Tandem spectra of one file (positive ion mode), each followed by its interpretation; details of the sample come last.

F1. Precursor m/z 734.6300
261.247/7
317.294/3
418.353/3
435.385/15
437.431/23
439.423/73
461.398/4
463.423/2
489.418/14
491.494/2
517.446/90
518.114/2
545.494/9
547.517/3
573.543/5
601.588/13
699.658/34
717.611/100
Ion formula probably C45H84NO6+. It comes off at 24.9 min.

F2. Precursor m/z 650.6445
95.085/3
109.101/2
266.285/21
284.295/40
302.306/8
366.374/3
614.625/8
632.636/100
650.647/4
A weak lead: Cer 42:1;O2, C42H83NO3, [M+H]+. It comes off at 24.7 min.
Peak formulas, by exact mass: 266.285 C18H36N+; 284.295 C18H38NO+; 302.306 C18H40NO2+; 614.625 C42H80NO+ loss of 2 H2O; 632.636 C42H82NO2+ loss of H2O; 650.647 C42H84NO3+ precursor

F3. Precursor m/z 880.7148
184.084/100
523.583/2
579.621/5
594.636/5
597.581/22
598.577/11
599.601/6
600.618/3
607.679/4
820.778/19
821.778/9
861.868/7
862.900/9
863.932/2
Ion formula probably C52H99NO7P+. A better scan would help confirm this. It comes off at 24.8 min.

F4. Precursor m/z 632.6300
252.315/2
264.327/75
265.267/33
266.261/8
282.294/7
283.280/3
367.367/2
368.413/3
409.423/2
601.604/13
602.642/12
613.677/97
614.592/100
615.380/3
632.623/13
Ion formula C42H82NO2+; adduct and structure open. A better scan would help confirm this. Much of the strong signal is not assigned to this ion. It comes off at 24.5 min.

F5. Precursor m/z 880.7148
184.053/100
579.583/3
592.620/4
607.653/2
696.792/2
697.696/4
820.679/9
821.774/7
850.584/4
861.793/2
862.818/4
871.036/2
Ion formula probably C52H99NO7P+. A better scan would help confirm this. It comes off at 24.3 min.

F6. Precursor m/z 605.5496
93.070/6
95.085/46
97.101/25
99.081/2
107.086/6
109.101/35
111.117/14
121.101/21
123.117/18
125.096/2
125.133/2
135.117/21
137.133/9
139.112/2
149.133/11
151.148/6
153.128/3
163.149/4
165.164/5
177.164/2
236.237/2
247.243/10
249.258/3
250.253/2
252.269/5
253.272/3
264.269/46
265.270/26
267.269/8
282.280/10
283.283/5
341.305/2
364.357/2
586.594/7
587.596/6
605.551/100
Likely formula C39H74O5 ([M+H-H2O]+, ion C39H73O4+). A better scan would help confirm this. It comes off at 24.3 min.
Peak formulas, by exact mass: 93.070 C7H9+; 95.085 C7H11+; 97.101 C7H13+; 107.086 C8H11+; 109.101 C8H13+; 111.117 C8H15+; 121.101 C9H13+; 123.117 C9H15+; 125.133 C9H17+; 135.117 C10H15+; 137.133 C10H17+; 139.112 C9H15O+; 149.133 C11H17+; 151.148 C11H19+; 153.128 C10H17O+; 163.149 C12H19+; 165.164 C12H21+; 247.243 C18H31+; 249.258 C18H33+; 267.269 C18H35O+; 341.305 C21H41O3+; 605.551 C39H73O4+ precursor

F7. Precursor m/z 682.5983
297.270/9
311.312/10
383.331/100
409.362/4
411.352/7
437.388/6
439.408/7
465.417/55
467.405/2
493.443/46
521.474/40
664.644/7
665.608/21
Ion formula C41H80NO6+; adduct and structure open. A better scan would help confirm this. It comes off at 24.5 min.

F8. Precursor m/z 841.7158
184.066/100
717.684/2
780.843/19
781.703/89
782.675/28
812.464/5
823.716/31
Ion formula probably C49H98N2O6P+. A better scan would help confirm this. It comes off at 24.3 min.

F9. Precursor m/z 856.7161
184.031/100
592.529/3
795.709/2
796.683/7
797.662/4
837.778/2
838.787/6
Likely formula C50H98NO7P ([M+H]+, ion C50H99NO7P+). A better scan would help confirm this. It comes off at 24.7 min.

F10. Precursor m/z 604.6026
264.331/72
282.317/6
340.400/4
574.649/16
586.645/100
Ion formula C40H78NO2+; adduct and structure open. A better scan would help confirm this. Much of the strong signal is not assigned to this ion. It comes off at 24.5 min.

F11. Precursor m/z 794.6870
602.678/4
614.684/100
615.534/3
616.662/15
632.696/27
Ion formula probably C48H92NO7+. A better scan would help confirm this. It comes off at 24.4 min.

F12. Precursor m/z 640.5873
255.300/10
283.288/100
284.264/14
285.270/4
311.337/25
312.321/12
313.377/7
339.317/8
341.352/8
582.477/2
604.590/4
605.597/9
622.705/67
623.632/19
Ion formula C39H78NO5+; adduct and structure open. It comes off at 24.4 min.

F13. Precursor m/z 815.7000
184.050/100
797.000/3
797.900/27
Probably SM 42:1;O2, C47H95N2O6P, as [M+H]+. It comes off at 24.6 min.

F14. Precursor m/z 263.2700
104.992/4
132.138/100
Ion formula probably C14H35N2O2+. It comes off at 24.8 min.
Peak formulas, by exact mass: 132.138 C7H18NO+

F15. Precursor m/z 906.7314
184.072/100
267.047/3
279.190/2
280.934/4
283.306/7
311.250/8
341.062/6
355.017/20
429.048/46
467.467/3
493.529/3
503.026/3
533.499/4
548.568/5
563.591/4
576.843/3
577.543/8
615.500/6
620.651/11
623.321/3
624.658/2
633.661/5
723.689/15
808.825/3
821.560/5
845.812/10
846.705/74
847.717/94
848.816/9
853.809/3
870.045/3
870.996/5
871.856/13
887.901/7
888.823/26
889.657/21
A weak lead: PC O-46:5, C54H100NO7P, [M+H]+. It comes off at 24.8 min.

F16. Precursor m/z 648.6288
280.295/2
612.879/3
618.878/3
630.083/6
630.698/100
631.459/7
Ion formula probably C42H82NO3+. Much of the strong signal is not assigned to this ion. It comes off at 24.5 min.

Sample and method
MS platform: LTQ Velos ETD
Method: LC-MS/MS lipidomics, positive mode
Run type: pooled QC
Data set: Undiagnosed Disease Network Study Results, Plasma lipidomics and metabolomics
